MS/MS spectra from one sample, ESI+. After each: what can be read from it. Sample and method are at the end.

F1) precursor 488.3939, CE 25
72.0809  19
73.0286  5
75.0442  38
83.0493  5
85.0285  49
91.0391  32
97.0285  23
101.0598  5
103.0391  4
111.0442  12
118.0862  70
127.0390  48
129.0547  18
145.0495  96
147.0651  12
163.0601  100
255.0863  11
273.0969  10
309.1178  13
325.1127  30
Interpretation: By mass alone: 163.0601 C6H11O5+, 147.0651 C6H11O4+, 145.0495 C6H9O4+, 129.0547 C6H9O3+, 127.0390 C6H7O3+, 118.0862 C5H12NO2+, 111.0442 C6H7O2+, 97.0285 C5H5O2+, 91.0391 C3H7O3+, 85.0285 C4H5O2+, 83.0493 C5H7O+, 75.0442 C3H7O2+, 73.0286 C3H5O2+, 72.0809 C4H10N+. The spectrum may be mixed. It comes off at 2.1 min.

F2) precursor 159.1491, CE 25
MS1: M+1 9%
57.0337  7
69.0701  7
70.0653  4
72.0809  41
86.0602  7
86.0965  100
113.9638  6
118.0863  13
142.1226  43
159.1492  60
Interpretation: [M+H]+ of C8H18N2O; best candidate, uncertain: C3:0 Cadaverine, CCC(=O)NCCCCCN. Class: Carboxylic acids and derivatives. (p = 0.62). It comes off at 2.1 min.
Candidates for C8H18N2O [M+H]+, with the chance of each: C3:0 Cadaverine, CCC(=O)NCCCCCN (62%); other (38%)
Peak formulas, by exact mass: 159.1492 C8H19N2O+ (precursor); 142.1226 C8H16NO+ loss of NH3; 86.0965 C5H12N+ loss of C3H7NO; 86.0602 C4H8NO+ loss of C4H11N; 72.0809 C4H10N+ loss of C4H9NO; 70.0653 C4H8N+ loss of C4H11NO; 69.0701 C5H9+ loss of C3H10N2O; 57.0337 C3H5O+ loss of C5H14N2

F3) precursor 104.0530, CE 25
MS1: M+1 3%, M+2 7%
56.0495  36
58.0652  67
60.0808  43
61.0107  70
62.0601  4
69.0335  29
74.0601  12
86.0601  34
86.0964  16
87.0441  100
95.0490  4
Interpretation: The ion is C4H10NS+. May be an in-source fragment. (p = 0.98). It comes off at 2.2 min.
Peak formulas, by exact mass: 61.0107 C2H5S+ loss of C2H5N; 60.0808 C3H10N+ loss of CS; 58.0652 C3H8N+ loss of CH2S; 56.0495 C3H6N+ loss of CH4S

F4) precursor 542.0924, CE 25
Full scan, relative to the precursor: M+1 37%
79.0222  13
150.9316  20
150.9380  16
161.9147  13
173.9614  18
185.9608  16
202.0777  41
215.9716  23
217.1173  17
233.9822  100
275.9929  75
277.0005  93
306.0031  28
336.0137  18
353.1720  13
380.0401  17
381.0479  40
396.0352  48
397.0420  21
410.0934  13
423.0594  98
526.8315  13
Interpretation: Precursor loses C6H10O4 to 396.0352, C6H10O5 to 380.0401. It comes off at 2.2 min.

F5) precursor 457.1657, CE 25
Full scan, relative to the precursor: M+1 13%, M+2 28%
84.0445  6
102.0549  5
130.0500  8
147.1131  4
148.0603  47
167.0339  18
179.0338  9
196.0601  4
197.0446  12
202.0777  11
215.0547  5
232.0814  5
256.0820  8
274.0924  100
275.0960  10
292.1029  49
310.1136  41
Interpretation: By mass alone: 148.0603 C5H10NO4+, 130.0500 C5H8NO3+, 102.0549 C4H8NO2+, 84.0445 C4H6NO+. It comes off at 2.5 min.

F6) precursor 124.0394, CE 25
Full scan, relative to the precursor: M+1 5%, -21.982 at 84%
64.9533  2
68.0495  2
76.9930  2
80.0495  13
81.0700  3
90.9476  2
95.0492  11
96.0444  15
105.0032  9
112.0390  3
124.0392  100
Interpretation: [M+H]+ of C6H5NO2; best candidate, uncertain: nicotinic acid, O=C(O)c1cccnc1. (p = 0.55). It comes off at 2.6 min.
Candidates for C6H5NO2 [M+H]+, with the chance of each: nicotinic acid, O=C(O)c1cccnc1 (55%); Isonicotinic acid, O=C(O)c1ccncc1 (7%); other (38%)
Peak formulas, by exact mass: 124.0392 C6H6NO2+ (precursor); 96.0444 C5H6NO+ loss of CO; 80.0495 C5H6N+ loss of CO2; 68.0495 C4H6N+ loss of C2O2

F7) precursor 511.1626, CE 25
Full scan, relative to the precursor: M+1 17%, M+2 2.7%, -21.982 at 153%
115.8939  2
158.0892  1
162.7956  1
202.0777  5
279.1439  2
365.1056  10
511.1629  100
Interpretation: Tentative composition C18H32NaO15+. Class: Organooxygen compounds. (p = 0.77). It comes off at 2.7 min.
Candidates for C18H32O15 [M+Na]+, with the chance of each: CC1OC(OC2C(CO)OC(OCC3OC(O)C(O)C(O)C3O)C(O)C2O)C(O)C(O)C1O (9%); beta-Fucp-(1->4)-[beta-Glcp-(1->3)]-Galp, CC1OC(OC2C(CO)OC(O)C(O)C2OC2OC(CO)C(O)C(O)C2O)C(O)C(O)C1O (4%); CC1OC(OC2C(O)C(CO)OC(O)C2OC2OC(CO)C(O)C(O)C2O)C(O)C(O)C1O (3%); Glycan B-Trisaccharide, CC1OC(OC2C(O)OC(CO)C(O)C2OC2OC(CO)C(O)C(O)C2O)C(O)C(O)C1O (3%); other (81%)
Peak formulas, by exact mass: 511.1629 C18H32NaO15+ (precursor); 365.1056 C12H22NaO11+ loss of C6H10O4; 279.1439 C12H23O7+

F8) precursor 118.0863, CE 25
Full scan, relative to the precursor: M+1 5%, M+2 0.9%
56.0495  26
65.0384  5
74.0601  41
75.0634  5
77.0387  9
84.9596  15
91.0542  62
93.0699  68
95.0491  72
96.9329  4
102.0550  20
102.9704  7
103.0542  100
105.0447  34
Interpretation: The ion is C5H12NO2+. Some main peaks are unassigned, so the spectrum may be mixed. It comes off at 2.8 min.

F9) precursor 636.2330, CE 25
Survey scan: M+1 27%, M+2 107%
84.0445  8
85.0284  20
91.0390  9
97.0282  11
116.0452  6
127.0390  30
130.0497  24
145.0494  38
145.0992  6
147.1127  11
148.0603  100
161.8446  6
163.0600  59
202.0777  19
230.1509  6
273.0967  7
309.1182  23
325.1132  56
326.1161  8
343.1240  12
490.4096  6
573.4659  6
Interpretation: By mass alone: 163.0600 C6H11O5+, 148.0603 C5H10NO4+, 147.1127 C6H15N2O2+, 145.0494 C6H9O4+, 130.0497 C5H8NO3+, 127.0390 C6H7O3+, 97.0282 C5H5O2+, 91.0390 C3H7O3+, 85.0284 C4H5O2+, 84.0445 C4H6NO+. It comes off at 2.8 min.

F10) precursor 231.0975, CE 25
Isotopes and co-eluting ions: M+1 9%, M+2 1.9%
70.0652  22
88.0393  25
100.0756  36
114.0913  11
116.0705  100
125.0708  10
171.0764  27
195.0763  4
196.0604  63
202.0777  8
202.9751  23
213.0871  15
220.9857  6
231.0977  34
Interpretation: [M+H]+ of C9H14N2O5; a weak lead is Aspartyl-proline, NC(CC(=O)O)C(=O)N1CCCC1C(=O)O or something close to it. (p = 0.51). It comes off at 2.9 min.
Candidates for C9H14N2O5 [M+H]+, with the chance of each: Aspartyl-proline, NC(CC(=O)O)C(=O)N1CCCC1C(=O)O (38%); other (62%)
Peak formulas, by exact mass: 231.0977 C9H15N2O5+ (precursor); 213.0871 C9H13N2O4+ loss of H2O; 196.0604 C9H10NO4+ loss of H2O + NH3; 195.0763 C9H11N2O3+ loss of 2 H2O; 171.0764 C7H11N2O3+ loss of C2H4O2; 125.0708 C6H9N2O+ loss of C3H6O4; 116.0705 C5H10NO2+ loss of C4H5NO3; 114.0913 C6H12NO+ loss of C3H3NO4; 100.0756 C5H10NO+ loss of C4H5NO4; 88.0393 C3H6NO2+ loss of C6H9NO3; 70.0652 C4H8N+ loss of C5H7NO5

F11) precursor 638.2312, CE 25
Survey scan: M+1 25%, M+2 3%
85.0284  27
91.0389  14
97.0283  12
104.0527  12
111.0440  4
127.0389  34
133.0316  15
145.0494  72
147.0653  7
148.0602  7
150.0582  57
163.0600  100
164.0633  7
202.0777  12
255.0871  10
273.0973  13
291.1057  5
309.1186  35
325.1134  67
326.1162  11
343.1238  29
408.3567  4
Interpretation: By mass alone: 163.0600 C6H11O5+, 147.0653 C6H11O4+, 145.0494 C6H9O4+, 127.0389 C6H7O3+, 97.0283 C5H5O2+, 91.0389 C3H7O3+, 85.0284 C4H5O2+. It comes off at 3.0 min.

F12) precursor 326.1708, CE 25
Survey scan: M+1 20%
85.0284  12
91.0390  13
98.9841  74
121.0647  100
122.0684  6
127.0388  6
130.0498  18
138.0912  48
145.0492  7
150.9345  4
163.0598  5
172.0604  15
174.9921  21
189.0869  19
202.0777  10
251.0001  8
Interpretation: By mass alone: 172.0604 C7H10NO4+, 138.0912 C8H12NO+, 130.0498 C5H8NO3+, 127.0388 C6H7O3+, 121.0647 C8H9O+, 91.0390 C3H7O3+, 85.0284 C4H5O2+. It comes off at 3.0 min.

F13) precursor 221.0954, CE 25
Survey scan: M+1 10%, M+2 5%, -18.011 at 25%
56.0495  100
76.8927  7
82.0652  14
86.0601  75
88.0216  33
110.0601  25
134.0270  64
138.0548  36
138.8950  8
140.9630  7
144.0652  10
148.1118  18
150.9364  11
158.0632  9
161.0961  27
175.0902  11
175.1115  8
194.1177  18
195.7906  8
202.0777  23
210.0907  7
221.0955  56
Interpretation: Tentative composition C8H17N2O3S+. (p = 0.88). It comes off at 3.0 min.
Candidates for C8H16N2O3S [M+H]+, with the chance of each: 2-amino-4-(2-amino-3-oxobutyl)sulfanylbutanoic acid, CC(=O)C(N)CSCCC(N)C(=O)O (15%); S-(2-acetamidoethyl)-homocysteine, CC(=O)NCCSCCC(N)C(=O)O (4%); other (81%)
Peak formulas, by exact mass: 221.0955 C8H17N2O3S+ (precursor); 175.0902 C7H15N2OS+ loss of CH2O2; 158.0632 C7H12NOS+ loss of CH5NO2; 144.0652 C6H10NO3+ loss of C2H7NS; 138.0548 C7H8NO2+ loss of CH9NOS; 134.0270 C4H8NO2S+ loss of C4H9NO; 110.0601 C6H8NO+ loss of C2H9NO2S; 88.0216 C3H6NS+ loss of C5H11NO3; 86.0601 C4H8NO+ loss of C4H9NO2S; 82.0652 C5H8N+ loss of C3H9NO3S; 56.0495 C3H6N+ loss of C5H11NO3S

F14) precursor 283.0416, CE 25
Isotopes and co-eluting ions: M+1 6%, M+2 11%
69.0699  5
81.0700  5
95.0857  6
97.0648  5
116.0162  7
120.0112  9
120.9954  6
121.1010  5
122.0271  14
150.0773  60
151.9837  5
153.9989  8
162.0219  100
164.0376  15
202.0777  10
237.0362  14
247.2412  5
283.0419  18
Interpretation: Likely n-monoacetylcystine, CC(=O)NC(CSSCC(N)C(=O)O)C(=O)O (C8H14N2O5S2, [M+H]+). (p = 0.71). It comes off at 3.0 min.
Candidates for C8H14N2O5S2 [M+H]+, with the chance of each: n-monoacetylcystine, CC(=O)NC(CSSCC(N)C(=O)O)C(=O)O (71%); other (29%)
Peak formulas, by exact mass: 283.0419 C8H15N2O5S2+ (precursor); 237.0362 C7H13N2O3S2+ loss of CH2O2; 164.0376 C5H10NO3S+ from *SCC(NC(C)=O)C(=O)O; 162.0219 C5H8NO3S+ from *SCC(NC(C)=O)C(=O)O; 153.9989 C3H8NO2S2+ loss of C5H7NO3; 151.9837 C3H6NO2S2+ loss of C5H9NO3; 122.0271 C3H8NO2S+ loss of C5H7NO3S; 120.9954 C3H5O3S+ loss of C5H10N2O2S; 120.0112 C3H6NO2S+ loss of C5H9NO3S; 116.0162 C4H6NOS+ loss of C4H9NO4S; 97.0648 C6H9O+ loss of C2H6N2O4S2; 95.0857 C7H11+ loss of CH4N2O5S2; 81.0700 C6H9+; 69.0699 C5H9+

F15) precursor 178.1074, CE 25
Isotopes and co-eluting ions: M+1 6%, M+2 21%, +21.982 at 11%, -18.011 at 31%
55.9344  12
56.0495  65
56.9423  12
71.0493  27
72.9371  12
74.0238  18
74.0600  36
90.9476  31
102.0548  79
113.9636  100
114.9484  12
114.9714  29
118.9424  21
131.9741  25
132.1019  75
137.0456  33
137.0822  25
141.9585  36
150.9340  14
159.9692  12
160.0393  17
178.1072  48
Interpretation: C7H16NO4+; most likely C7H15NO4 as [M+H]+. No structure assigned. It comes off at 3.0 min.

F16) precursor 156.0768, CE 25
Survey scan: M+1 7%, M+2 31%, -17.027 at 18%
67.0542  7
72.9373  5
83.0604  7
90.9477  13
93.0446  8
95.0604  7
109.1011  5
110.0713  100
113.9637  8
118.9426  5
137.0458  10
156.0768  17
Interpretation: Likely histidine, NC(Cc1c[nH]cn1)C(=O)O or a close isomer (C6H9N3O2, [M+H]+). Class: Carboxylic acids and derivatives. (p = 0.79). It comes off at 3.1 min.
Candidates for C6H9N3O2 [M+H]+, with the chance of each: histidine, NC(Cc1c[nH]cn1)C(=O)O (44%); other (56%)
Peak formulas, by exact mass: 156.0768 C6H10N3O2+ (precursor); 110.0713 C5H8N3+ loss of CH2O2; 95.0604 C5H7N2+ loss of CH3NO2; 93.0446 C5H5N2+ loss of CH5NO2; 83.0604 C4H7N2+ loss of C2H3NO2; 67.0542 C5H7+ loss of CH3N3O2

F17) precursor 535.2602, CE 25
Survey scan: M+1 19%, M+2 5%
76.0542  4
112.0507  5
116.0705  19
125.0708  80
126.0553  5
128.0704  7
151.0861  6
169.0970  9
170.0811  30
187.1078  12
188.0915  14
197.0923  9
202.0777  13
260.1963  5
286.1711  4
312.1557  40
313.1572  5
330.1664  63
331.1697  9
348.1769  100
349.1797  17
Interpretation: By mass alone: 170.0811 C8H12NO3+, 169.0970 C8H13N2O2+, 151.0861 C8H11N2O+, 128.0704 C6H10NO2+, 125.0708 C6H9N2O+, 116.0705 C5H10NO2+. It comes off at 3.2 min.

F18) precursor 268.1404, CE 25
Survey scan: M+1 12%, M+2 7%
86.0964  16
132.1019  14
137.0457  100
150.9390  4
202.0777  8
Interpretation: C11H18N5O3+; most likely C11H17N5O3 as [M+H]+. No structure assigned. Class: Carboxylic acids and derivatives. (p = 0.89). It comes off at 3.3 min.
Peak formulas, by exact mass: 137.0457 C5H5N4O+ loss of C6H13NO2; 132.1019 C6H14NO2+ loss of C5H4N4O; 86.0964 C5H12N+ loss of C6H6N4O3

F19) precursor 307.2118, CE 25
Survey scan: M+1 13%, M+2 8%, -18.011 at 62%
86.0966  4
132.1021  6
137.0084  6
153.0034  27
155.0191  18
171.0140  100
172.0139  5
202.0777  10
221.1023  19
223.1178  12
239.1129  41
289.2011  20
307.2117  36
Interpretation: Precursor loses H2O to 289.2011. By mass alone: 132.1021 C6H14NO2+. It comes off at 3.3 min.

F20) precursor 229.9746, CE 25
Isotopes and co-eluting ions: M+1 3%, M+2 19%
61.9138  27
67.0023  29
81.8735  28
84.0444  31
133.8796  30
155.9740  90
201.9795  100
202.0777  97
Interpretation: Reads as inorganic or metal-containing ion. (p = 0.65). It comes off at 3.5 min.

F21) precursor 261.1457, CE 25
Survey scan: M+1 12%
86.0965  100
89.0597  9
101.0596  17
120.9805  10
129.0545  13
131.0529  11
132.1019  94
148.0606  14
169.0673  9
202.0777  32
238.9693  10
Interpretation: By mass alone: 148.0606 C5H10NO4+, 132.1019 C6H14NO2+, 129.0545 C6H9O3+, 101.0596 C5H9O2+, 89.0597 C4H9O2+, 86.0965 C5H12N+. It comes off at 3.5 min.

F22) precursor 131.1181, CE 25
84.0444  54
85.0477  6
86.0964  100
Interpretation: Precursor loses CH3NO to 86.0964. By mass alone: 86.0964 C5H12N+. The spectrum may be mixed. It comes off at 3.6 min.

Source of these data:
Species: Homo sapiens
MS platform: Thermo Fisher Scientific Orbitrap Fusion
Sample: material: infant stool; extract: methanol; clinical group: maternal vitamin D sufficient (25-D >45 ng/mL); vitamin d status: High; chromatography: Reversed phase; Phenomenex Luna C18 (100 mm x 1 mm, 3-micron, 100 angstrom Pore); sample source: Infant Stool MS Ionization
Data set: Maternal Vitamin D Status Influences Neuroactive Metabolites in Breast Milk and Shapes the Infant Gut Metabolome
